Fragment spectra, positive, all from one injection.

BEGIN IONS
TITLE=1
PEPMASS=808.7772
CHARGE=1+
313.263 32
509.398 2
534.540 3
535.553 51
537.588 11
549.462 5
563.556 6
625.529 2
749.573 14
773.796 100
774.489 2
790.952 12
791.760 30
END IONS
Best ion formula, uncertain: C51H102NO5+. Some main peaks are unassigned, so the spectrum may be mixed. RT 1690 s.

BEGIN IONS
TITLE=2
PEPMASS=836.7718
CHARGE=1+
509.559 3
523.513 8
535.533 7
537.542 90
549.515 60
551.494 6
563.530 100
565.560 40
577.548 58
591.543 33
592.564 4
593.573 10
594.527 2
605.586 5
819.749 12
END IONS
Best ion formula, uncertain: C52H102NO6+. RT 1679 s.

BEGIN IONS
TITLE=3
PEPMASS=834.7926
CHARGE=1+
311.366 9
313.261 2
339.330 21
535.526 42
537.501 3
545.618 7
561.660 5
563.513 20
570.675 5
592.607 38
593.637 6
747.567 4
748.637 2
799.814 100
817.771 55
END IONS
Best ion formula, uncertain: C53H104NO5+. RT 1691 s.

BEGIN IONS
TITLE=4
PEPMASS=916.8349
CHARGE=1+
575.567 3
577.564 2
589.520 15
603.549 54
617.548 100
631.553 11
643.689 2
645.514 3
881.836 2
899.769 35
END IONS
The ion is C58H110NO6+. RT 1709 s.

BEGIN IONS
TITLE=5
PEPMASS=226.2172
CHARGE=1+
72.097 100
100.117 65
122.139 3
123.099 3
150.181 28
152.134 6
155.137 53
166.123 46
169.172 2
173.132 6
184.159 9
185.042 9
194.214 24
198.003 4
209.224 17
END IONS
Best ion formula, uncertain: C14H28NO+. This scan alone may not settle the call. Some main peaks are unassigned, so the spectrum may be mixed. RT 1706 s.

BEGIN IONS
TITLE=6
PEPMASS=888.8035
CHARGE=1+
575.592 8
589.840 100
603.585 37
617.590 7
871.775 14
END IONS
The ion is C56H106NO6+. This scan alone may not settle the call. Some main peaks are unassigned, so the spectrum may be mixed. RT 1682 s.

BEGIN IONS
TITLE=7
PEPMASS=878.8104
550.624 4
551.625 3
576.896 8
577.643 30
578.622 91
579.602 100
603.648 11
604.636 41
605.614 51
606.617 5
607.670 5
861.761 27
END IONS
Best ion formula, uncertain: C55H106NO6+. The selected precursor is its M+2 isotope peak. RT 1695 s.

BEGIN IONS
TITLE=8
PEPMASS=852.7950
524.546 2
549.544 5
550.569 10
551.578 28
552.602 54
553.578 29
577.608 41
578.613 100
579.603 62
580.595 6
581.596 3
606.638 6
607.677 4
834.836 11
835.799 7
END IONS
Best ion formula, uncertain: C53H104NO6+. The selected precursor is its M+2 isotope peak. RT 1696 s.

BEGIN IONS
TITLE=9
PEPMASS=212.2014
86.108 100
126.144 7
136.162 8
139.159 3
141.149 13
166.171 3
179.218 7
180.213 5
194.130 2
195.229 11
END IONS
Best ion formula, uncertain: C13H26NO+. RT 1682 s.

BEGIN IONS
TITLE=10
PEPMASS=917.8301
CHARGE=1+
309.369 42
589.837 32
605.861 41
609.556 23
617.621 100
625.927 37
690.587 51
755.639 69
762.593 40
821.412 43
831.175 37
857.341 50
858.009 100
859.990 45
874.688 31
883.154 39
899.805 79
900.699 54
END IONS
The ion is C57H109N2O6+. Another ion of the same compound would help confirm this. RT 1695 s.

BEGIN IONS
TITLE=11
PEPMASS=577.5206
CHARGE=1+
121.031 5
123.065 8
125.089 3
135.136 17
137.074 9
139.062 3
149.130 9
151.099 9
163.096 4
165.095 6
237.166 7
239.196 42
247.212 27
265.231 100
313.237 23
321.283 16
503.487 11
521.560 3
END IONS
Best ion formula, uncertain: C37H69O4+. This scan alone may not settle the call. Some main peaks are unassigned, so the spectrum may be mixed. RT 1698 s.

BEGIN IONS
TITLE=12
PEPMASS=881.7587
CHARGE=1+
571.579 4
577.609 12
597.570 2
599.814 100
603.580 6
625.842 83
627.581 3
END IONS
The ion is C55H102NaO6+. This scan alone may not settle the call. Some main peaks are unassigned, so the spectrum may be mixed. RT 1693 s.

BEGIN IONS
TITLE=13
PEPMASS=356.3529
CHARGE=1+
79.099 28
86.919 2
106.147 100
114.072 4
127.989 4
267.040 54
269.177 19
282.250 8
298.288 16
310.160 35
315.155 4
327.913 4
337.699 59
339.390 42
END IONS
Best ion formula, uncertain: C22H46NO2+. Some main peaks are unassigned, so the spectrum may be mixed. RT 1678 s.

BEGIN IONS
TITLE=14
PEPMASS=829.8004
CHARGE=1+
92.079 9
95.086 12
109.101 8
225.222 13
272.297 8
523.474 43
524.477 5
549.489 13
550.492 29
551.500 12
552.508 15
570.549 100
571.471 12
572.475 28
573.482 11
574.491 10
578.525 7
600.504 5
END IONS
Low-mass fragments fit 109.101 C8H13+, 95.086 C7H11+. No formula scored well. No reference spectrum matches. RT 1676 s.

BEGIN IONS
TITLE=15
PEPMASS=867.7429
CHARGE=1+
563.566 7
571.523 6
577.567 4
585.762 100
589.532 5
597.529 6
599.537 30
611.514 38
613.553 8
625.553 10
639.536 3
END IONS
The ion is C54H100NaO6+. This scan alone may not settle the call. Some main peaks are unassigned, so the spectrum may be mixed. RT 1683 s.

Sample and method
Source: Homo sapiens
Instrument: LTQ Orbitrap Velos
Preparation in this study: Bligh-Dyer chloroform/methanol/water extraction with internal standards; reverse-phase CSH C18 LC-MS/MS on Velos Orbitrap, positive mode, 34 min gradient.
Sample metadata: time: 48 h; treatment: viral protein orf9b plasmid; strain: HEK293T; material: cells
Project: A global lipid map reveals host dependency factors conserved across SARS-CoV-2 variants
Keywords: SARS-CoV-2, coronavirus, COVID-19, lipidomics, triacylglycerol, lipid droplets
